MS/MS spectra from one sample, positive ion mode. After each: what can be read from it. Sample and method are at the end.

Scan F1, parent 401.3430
# major, over 50%
383.3312 [C27H43O+ (H2O lost)]
# moderate, 10 to 50%
109.0965,161.1271,384.3375,399.1749
# minor, up to 10%
115.9629,127.1086,163.1513,175.1469,187.1477 [C14H19+],189.1657,201.1635 [C15H21+],213.1669,215.1788 [C16H23+ (C11H22O2 lost)],229.1927,243.2073,283.2480,284.2333,295.0772,327.0171,351.0385,358.0209,365.3272,378.0050,382.2912,383.1605,386.9972,401.3474
Result: C27H45O2+; most likely C27H44O2 as [M+H]+. No structure assigned. tR 5.3 min.
Structure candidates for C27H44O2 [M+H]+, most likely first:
  alfacalcidol, C=C1C(=CC=C2CCCC3(C)C2CCC3C(C)CCCC(C)C)CC(O)CC1O 0.25
  cholesta-5,7-dien-3beta,25-diol, CC(CCCC(C)(C)O)C1CCC2C3=CC=C4CC(O)CCC4(C)C3CCC21C 0.11
  25-epoxycholesterol, CC(CCC1OC1(C)C)C1CCC2C3CC=C4CC(O)CCC4(C)C3CCC12C 0.07
  not listed 0.57

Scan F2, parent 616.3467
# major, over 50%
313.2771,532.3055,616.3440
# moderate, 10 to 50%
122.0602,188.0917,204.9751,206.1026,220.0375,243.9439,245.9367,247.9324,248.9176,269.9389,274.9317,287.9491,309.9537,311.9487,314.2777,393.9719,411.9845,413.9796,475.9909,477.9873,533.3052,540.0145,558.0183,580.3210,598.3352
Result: The ion is C27H55NO12P+. This scan alone may not settle the call. tR 5.6 min.

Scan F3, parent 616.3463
# major, over 50%
313.2762 [C22H35N+•],616.3472 [precursor]
# moderate, 10 to 50%
140.0698 [C7H10NO2+],188.0928 [C8H14NO4+],206.1026 [C8H16NO5+],212.9167,245.9357,247.9347,287.9488,289.9431,314.2785,331.9525,393.9730,455.9877,475.9930,477.9896,514.2929 [C26H45NO7P+ (CH10O5 lost)],532.3046 [C26H47NO8P+ (CH8O4 lost)],540.0063,580.3194,598.3362 [C27H53NO11P+ (H2O lost)]
# minor, up to 10%
152.0713 [C8H10NO2+],246.9202,269.9343,329.9599,351.9608,533.3036,599.3328
Result: Ion formula probably C27H55NO12P+. This scan alone may not settle the call. tR 5.7 min.
Structure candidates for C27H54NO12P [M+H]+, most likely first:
  CCCCCCCCCCCCCCCC(=O)OCC(O)COP(=O)(O)OCCNCC1(O)OCC(O)C(O)C1O 0.10
  CCCCCCCCCCCCCCCC(=O)OC(CO)COP(=O)(O)OCCNCC1(O)OCC(O)C(O)C1O 0.07
  not listed 0.83

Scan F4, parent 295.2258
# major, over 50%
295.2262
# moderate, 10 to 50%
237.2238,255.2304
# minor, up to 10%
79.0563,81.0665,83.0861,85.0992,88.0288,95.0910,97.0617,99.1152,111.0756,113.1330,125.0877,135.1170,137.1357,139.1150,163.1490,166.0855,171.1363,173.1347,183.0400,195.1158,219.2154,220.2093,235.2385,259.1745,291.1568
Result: Ion formula probably C18H31O3+. This scan alone may not settle the call. tR 5.7 min.

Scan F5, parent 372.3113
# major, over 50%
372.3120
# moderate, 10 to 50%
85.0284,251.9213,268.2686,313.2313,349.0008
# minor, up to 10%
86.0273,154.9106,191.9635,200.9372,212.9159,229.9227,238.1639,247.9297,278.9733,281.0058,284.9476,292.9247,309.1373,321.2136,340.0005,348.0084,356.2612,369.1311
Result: The ion is C21H42NO4+. This scan alone may not settle the call. tR 5.5 min.

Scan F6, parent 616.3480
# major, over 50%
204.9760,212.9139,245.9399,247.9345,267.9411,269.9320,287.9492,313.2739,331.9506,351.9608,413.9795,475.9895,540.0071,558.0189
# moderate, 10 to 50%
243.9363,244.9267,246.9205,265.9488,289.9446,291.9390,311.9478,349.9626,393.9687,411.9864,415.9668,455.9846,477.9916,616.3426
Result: Ion formula probably C27H55NO12P+. This scan alone may not settle the call. Some main peaks are unassigned, so the spectrum may be mixed. tR 5.5 min.

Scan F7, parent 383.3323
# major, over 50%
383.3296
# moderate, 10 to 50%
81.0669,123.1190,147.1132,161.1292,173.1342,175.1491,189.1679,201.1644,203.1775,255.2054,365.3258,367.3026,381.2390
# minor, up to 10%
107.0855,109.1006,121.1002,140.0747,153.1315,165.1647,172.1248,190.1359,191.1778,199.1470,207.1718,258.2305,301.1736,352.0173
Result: Ion formula probably C27H43O+. tR 5.3 min.

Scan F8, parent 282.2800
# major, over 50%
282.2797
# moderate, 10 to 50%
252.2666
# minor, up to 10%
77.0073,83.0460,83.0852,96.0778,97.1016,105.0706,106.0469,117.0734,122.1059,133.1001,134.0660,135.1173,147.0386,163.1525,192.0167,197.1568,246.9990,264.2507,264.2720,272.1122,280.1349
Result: Ion formula probably C18H36NO+. tR 5.4 min.

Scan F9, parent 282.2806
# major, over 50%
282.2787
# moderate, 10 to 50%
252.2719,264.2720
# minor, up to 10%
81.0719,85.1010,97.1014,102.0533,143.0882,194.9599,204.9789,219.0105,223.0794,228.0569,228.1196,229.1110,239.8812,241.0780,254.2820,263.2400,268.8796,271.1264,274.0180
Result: The ion is C18H36NO+. tR 5.4 min.

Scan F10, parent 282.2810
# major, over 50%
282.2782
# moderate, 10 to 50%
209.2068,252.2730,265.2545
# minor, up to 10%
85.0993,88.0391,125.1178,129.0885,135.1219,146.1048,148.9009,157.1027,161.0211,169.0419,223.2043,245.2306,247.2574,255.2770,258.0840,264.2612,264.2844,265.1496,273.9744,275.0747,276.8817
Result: The ion is C18H36NO+. This scan alone may not settle the call. tR 5.4 min.

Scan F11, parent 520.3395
# major, over 50%
184.0747 [C5H15NO4P+]
# moderate, 10 to 50%
104.1047,185.0783,520.3350 [precursor]
# minor, up to 10%
97.1018 [C7H13+],125.0006 [C2H6O4P+],137.0584,139.1150,148.0594,154.9430,167.0309,170.9638,280.9087,309.0990,311.0710,321.3061,329.1378,337.2832,404.3229,458.0984,460.1885,465.2375,469.0316,477.3088,489.3824,490.9967,510.7484,518.3409
Result: Ion formula probably C26H51NO7P+. Likely class: Glycerophospholipids. tR 5.7 min.

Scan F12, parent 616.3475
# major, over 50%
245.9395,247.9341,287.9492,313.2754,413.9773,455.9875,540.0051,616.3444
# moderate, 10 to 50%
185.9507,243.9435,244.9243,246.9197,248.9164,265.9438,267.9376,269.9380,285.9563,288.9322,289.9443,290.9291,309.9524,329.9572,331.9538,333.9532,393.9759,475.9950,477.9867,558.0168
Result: Ion formula probably C27H55NO12P+. This scan alone may not settle the call. tR 5.5 min.

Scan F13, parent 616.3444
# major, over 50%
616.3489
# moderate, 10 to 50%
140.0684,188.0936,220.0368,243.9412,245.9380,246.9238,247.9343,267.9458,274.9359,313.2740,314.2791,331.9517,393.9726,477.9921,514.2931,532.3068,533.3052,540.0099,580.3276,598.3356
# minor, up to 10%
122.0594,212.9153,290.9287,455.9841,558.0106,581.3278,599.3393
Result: Ion formula probably C27H55NO12P+. This scan alone may not settle the call. tR 5.6 min.

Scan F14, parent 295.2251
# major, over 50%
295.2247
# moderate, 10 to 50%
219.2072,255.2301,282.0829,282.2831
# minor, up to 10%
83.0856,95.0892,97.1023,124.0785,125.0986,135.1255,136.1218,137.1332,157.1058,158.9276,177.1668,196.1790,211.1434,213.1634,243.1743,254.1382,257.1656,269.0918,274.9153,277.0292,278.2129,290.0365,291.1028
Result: Ion formula probably C16H32NaO3+. This scan alone may not settle the call. tR 5.7 min.

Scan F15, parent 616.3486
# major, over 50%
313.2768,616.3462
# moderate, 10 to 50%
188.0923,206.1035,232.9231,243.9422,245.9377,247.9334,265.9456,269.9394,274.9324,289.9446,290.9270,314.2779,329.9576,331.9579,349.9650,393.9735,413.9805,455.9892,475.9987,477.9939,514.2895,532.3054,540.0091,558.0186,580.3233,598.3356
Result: C27H55NO12P+; most likely C27H54NO12P as [M+H]+. No structure assigned. tR 5.7 min.

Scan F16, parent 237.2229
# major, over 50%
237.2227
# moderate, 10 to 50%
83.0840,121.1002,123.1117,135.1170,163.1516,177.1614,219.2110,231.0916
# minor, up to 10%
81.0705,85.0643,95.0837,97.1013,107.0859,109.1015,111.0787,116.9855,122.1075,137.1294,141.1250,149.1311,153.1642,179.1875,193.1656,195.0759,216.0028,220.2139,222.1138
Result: The ion is C16H29O+. tR 5.7 min.

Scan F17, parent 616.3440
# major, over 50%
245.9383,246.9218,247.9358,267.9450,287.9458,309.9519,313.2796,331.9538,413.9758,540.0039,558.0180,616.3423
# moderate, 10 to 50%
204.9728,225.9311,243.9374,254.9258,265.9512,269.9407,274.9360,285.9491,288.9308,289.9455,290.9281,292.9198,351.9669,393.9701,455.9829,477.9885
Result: Ion formula probably C27H55NO12P+. This scan alone may not settle the call. Some main peaks are unassigned, so the spectrum may be mixed. tR 5.5 min.

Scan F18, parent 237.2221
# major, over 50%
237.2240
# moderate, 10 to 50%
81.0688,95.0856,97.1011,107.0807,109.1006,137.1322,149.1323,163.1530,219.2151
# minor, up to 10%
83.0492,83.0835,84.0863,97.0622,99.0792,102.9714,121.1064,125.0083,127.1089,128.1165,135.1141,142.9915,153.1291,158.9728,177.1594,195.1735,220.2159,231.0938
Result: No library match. No confident formula. Neutral losses: C3H6 to 195.1735. By mass alone: 149.1323 C11H17+, 137.1322 C10H17+, 109.1006 C8H13+, 97.1011 C7H13+, 95.0856 C7H11+. tR 5.7 min.

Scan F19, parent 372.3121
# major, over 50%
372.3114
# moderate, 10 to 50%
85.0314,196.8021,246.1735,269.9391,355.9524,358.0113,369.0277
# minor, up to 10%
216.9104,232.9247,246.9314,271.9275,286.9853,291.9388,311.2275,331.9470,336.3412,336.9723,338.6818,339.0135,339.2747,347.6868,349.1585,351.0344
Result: The ion is C21H42NO4+. This scan alone may not settle the call. tR 5.5 min.

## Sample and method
Source: Homo sapiens
MS platform: impact
Preparation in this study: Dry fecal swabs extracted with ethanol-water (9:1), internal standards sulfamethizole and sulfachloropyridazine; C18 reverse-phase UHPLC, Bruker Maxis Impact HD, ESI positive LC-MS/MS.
Sample metadata: material: feces; method: C18 reverse phase, ESI positive, Maxis Impact HD; clinical group: healthy; time: day 6; extract: ethanol-water (9:1)
Study: Malawi Legume Study
